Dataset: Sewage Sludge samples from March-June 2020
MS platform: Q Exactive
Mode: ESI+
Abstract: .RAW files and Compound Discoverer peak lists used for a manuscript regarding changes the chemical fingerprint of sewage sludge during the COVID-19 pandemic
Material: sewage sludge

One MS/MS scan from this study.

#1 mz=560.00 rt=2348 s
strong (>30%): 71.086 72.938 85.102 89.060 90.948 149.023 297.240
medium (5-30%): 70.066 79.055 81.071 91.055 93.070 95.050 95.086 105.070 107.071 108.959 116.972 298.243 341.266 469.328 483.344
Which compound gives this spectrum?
Fragments with one fitting formula: 107.071 C4H11O3+, 105.070 C8H9+, 95.086 C7H11+, 95.050 C6H7O+, 93.070 C7H9+, 91.055 C7H7+, 89.060 C4H9O2+, 85.102 C6H13+, 81.071 C6H9+, 79.055 C6H7+, 71.086 C5H11+, 70.066 C4H8N+.
